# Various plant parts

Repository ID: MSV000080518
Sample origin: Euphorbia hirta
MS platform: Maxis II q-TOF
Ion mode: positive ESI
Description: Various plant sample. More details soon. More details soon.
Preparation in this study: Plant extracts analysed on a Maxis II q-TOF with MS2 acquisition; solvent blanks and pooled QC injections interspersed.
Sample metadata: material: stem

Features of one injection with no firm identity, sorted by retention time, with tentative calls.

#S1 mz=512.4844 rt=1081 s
81.070 : 0.393 = C6H9+
95.085 : 0.673 = C7H11+
109.101 : 1.000 = C8H13+
111.116 : 0.387 = C8H15+
121.100 : 0.488
123.116 : 0.276
135.117 : 0.313
137.131 : 0.971 = C10H17+
149.132 : 0.863
151.147 : 0.265 = C11H19+
163.146 : 0.902
175.147 : 0.330 = C13H19+
177.163 : 0.469 = C13H21+
189.164 : 0.374
203.178 : 0.505 = C15H23+
217.191 : 0.405
257.224 : 0.292
259.240 : 0.460 = C19H31+
271.242 : 0.395 = C20H31+
327.302 : 0.356 = C24H39+
477.443 : 0.741 = C35H57+ (loss of H2O + NH3)
477.492 : 0.257
Interpretation: Likely formula C35H58O ([M+NH4]+, ion C35H62NO+). (p = 0.81)

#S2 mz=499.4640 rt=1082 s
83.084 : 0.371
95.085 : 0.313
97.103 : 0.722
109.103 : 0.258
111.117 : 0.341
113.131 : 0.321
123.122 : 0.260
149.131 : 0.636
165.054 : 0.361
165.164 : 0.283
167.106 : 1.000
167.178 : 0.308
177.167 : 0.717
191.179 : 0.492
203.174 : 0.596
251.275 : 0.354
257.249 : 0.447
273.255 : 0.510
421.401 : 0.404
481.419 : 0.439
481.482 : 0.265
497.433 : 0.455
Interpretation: The ion is C33H59N2O+. This ion alone may not settle the call. Some main peaks are unassigned, so the spectrum may be mixed.

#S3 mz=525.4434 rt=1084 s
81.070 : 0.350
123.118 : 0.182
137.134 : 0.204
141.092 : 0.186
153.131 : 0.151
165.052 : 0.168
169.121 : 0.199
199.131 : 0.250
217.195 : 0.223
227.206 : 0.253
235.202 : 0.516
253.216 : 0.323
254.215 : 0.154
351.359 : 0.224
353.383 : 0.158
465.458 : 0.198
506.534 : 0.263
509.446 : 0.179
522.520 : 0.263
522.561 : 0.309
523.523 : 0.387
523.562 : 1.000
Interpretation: Best ion formula, uncertain: C34H57N2O2+. This ion alone may not settle the call. Some main peaks are unassigned, so the spectrum may be mixed.

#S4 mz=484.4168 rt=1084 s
81.070 : 0.110 = C6H9+
95.085 : 0.226 = C7H11+
107.085 : 0.116 = C8H11+
109.101 : 0.312 = C8H13+
121.100 : 0.196
123.116 : 0.217
135.116 : 0.196
137.132 : 0.122 = C10H17+
149.132 : 0.913
150.135 : 0.107
161.132 : 0.098 = C12H17+
163.148 : 0.331 = C12H19+
177.128 : 0.249
177.163 : 0.182 = C13H21+
189.162 : 0.127
191.178 : 0.205 = C14H23+
195.137 : 1.000 = C12H19O2+
196.141 : 0.132
203.179 : 0.185 = C15H23+
217.195 : 0.343 = C16H25+
273.258 : 0.729 = C20H33+
274.259 : 0.135
Interpretation: Best ion formula, uncertain: C32H54NO2+. (p = 0.74)

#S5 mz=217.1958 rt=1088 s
81.068 : 0.012
93.071 : 0.012
95.084 : 0.048 = C7H11+
96.089 : 0.010
105.072 : 0.022
107.085 : 0.041 = C8H11+
109.102 : 0.103
110.108 : 0.010
119.084 : 0.010 = C9H11+ (loss of C7H14)
121.099 : 0.053
123.115 : 0.040
124.119 : 0.013
133.102 : 0.027
135.116 : 0.036
137.134 : 0.010
147.116 : 0.087 = C11H15+ (loss of C5H10)
149.133 : 0.012
161.132 : 0.121 = C12H17+ (loss of C4H8)
162.135 : 0.009
175.147 : 0.023 = C13H19+ (loss of C3H6)
200.124 : 0.009
217.196 : 1.000 = precursor
Interpretation: The ion is C16H25+. This scan alone may not settle the call. (p = 0.98)

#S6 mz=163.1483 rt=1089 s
75.986 : 0.016
81.071 : 0.037
81.083 : 0.020
83.042 : 0.015
83.085 : 0.021 = C6H11+ (loss of C6H8)
93.069 : 0.103 = C7H9+ (loss of C5H10)
95.085 : 0.060 = C7H11+ (loss of C5H8)
106.041 : 0.012
107.086 : 0.322 = C8H11+ (loss of C4H8)
108.087 : 0.018
109.107 : 0.013
111.078 : 0.012
111.852 : 0.011
119.021 : 0.011
121.101 : 0.139
121.130 : 0.012
122.075 : 0.012
133.104 : 0.011
134.108 : 0.012
135.118 : 0.033
161.130 : 0.020
163.148 : 1.000 = precursor
Interpretation: Best ion formula, uncertain: C12H19+. This scan alone may not settle the call. (p = 0.85)

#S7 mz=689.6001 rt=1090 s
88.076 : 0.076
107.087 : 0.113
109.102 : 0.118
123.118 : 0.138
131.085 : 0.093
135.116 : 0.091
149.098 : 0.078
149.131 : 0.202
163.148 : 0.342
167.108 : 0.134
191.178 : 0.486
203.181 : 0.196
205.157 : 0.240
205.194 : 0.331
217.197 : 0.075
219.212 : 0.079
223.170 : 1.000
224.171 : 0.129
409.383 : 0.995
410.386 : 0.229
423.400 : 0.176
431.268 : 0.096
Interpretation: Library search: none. Formula: undetermined. Fragments with one fitting formula: 163.148 C12H19+, 131.085 C10H11+, 88.076 C4H10NO+.

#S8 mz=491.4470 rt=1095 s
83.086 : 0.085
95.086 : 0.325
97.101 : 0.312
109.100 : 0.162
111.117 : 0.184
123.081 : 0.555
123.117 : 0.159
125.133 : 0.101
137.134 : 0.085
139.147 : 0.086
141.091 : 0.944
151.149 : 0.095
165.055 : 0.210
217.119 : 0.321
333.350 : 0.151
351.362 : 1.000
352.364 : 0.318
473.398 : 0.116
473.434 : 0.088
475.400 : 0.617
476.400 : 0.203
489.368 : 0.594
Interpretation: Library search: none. Formula: undetermined. Fragments with one fitting formula: 123.081 C8H11O+, 111.117 C8H15+, 109.100 C8H13+, 97.101 C7H13+, 95.086 C7H11+, 83.086 C6H11+.

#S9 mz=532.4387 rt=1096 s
97.101 : 0.015
111.116 : 0.016
125.132 : 0.014
137.060 : 0.063 = C8H9O2+
145.028 : 0.039
177.055 : 0.882 = C10H9O3+
178.058 : 0.130
179.069 : 0.036
195.066 : 1.000
196.069 : 0.136
197.072 : 0.014
207.068 : 0.012
271.244 : 0.068
347.328 : 0.018
515.410 : 0.459 = C33H55O4+ (loss of NH3)
516.413 : 0.217
517.420 : 0.025
Interpretation: Likely formula C33H54O4 ([M+NH4]+, ion C33H58NO4+). (p = 0.99).
Ranked candidates for C33H54O4 [M+NH4]+: 0.18 CCCCCCCCC=CCCCCCCCCCCCCCOC(=O)C=Cc1ccc(O)c(OC)c1 (in silico) | 0.82 other

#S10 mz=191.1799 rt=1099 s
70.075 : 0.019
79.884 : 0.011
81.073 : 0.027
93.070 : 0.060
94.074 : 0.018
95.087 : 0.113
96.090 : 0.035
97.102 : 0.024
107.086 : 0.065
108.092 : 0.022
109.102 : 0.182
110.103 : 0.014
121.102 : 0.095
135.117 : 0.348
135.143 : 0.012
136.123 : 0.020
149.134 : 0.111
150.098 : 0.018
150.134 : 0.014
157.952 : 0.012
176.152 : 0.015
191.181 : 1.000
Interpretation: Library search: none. Formula: undetermined. Fragments with one fitting formula: 109.102 C8H13+, 93.070 C7H9+.

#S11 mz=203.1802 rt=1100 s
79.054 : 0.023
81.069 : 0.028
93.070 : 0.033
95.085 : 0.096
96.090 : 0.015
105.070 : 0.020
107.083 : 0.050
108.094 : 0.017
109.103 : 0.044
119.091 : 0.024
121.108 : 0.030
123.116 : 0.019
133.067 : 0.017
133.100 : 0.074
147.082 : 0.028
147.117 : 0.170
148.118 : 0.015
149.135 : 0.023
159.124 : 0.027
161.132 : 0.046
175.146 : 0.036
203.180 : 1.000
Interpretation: The ion is C15H23+. This scan alone may not settle the call.

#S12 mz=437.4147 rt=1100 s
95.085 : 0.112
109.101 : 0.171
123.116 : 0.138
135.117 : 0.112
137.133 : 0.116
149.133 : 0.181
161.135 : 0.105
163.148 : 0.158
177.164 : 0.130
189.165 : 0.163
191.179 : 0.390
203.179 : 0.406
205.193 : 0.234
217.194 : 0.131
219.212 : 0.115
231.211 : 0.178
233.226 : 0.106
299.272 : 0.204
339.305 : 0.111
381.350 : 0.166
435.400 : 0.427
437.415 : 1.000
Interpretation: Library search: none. Formula: undetermined. Losses from the precursor: C4H8 to 381.350. Fragments with one fitting formula: 163.148 C12H19+, 109.101 C8H13+, 95.085 C7H11+.

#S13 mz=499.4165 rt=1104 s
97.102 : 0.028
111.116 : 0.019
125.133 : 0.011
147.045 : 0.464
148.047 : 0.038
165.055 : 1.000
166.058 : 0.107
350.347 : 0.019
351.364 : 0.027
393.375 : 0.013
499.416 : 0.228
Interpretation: The ion is C33H55O3+. This ion alone may not settle the call.

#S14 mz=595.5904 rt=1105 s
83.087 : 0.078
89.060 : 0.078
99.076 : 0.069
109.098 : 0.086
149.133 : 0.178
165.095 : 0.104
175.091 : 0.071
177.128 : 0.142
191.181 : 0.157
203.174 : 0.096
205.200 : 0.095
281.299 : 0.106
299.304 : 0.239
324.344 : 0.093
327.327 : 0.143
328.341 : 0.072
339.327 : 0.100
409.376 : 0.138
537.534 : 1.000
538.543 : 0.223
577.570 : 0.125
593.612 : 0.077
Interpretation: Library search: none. Formula: undetermined. Fragments with one fitting formula: 89.060 C4H9O2+.

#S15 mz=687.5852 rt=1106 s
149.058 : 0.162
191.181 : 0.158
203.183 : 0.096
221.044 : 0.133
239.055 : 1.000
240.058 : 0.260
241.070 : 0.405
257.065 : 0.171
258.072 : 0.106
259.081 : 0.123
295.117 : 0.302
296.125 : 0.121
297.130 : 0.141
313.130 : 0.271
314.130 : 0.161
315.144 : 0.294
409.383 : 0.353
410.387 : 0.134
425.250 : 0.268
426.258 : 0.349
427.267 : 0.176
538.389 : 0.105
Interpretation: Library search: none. Formula: undetermined.

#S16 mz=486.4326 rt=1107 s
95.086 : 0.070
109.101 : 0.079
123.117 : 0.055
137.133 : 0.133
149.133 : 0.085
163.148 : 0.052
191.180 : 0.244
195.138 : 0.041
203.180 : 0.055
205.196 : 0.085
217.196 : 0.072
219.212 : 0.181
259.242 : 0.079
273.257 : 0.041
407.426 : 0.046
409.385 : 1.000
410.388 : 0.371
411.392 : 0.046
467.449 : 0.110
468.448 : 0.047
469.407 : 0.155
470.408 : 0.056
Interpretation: The ion is C32H56NO2+. This scan alone may not settle the call.

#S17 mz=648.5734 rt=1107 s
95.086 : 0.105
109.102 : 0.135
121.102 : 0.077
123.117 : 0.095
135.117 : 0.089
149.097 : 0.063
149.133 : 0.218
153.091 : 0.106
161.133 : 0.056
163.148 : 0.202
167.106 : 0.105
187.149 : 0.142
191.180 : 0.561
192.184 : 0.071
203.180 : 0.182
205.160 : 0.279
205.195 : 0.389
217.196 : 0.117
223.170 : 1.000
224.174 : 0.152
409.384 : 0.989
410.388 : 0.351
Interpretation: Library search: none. Formula: undetermined. Fragments with one fitting formula: 163.148 C12H19+, 161.133 C12H17+, 153.091 C9H13O2+, 95.086 C7H11+.

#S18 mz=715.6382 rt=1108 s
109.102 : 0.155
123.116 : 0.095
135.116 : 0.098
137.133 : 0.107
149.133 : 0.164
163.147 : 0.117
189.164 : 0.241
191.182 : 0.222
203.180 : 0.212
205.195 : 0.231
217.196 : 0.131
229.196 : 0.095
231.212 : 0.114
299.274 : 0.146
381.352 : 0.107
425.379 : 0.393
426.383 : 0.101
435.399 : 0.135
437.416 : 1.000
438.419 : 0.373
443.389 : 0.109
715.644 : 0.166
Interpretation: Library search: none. Formula: undetermined. Fragments with one fitting formula: 163.147 C12H19+.

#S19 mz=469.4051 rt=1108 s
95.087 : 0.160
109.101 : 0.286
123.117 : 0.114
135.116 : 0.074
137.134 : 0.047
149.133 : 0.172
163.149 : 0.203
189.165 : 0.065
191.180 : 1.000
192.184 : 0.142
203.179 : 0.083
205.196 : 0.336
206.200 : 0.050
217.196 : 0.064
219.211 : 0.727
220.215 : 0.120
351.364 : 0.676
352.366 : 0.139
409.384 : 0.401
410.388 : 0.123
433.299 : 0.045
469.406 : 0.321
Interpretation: The ion is C32H53O2+. This scan alone may not settle the call.

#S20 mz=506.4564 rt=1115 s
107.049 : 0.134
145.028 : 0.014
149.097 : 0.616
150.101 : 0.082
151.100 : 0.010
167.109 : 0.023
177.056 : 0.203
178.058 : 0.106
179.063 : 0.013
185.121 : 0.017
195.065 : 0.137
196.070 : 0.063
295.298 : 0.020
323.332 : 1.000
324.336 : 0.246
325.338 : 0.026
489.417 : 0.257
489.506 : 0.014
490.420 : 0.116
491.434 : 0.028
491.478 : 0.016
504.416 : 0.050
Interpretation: Best ion formula, uncertain: C30H61NNaO3+. This ion alone may not settle the call.

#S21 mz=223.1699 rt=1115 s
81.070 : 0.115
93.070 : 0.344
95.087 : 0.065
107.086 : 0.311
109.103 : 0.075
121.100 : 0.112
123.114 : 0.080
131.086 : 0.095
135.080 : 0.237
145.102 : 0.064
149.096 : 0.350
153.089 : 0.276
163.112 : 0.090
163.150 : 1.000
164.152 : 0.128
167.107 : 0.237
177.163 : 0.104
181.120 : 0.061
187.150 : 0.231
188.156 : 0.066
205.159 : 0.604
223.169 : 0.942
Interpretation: Best ion formula, uncertain: C14H23O2+. This spectrum alone may not be enough to confirm it.

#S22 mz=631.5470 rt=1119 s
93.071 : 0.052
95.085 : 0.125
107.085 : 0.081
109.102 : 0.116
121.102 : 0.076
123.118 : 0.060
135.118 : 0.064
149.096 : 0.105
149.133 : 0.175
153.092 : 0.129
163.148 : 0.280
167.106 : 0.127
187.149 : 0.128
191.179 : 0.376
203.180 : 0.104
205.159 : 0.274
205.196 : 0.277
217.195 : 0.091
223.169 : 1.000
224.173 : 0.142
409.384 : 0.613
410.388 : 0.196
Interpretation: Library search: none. Formula: undetermined. Fragments with one fitting formula: 163.148 C12H19+, 149.096 C10H13O+, 107.085 C8H11+, 95.085 C7H11+.
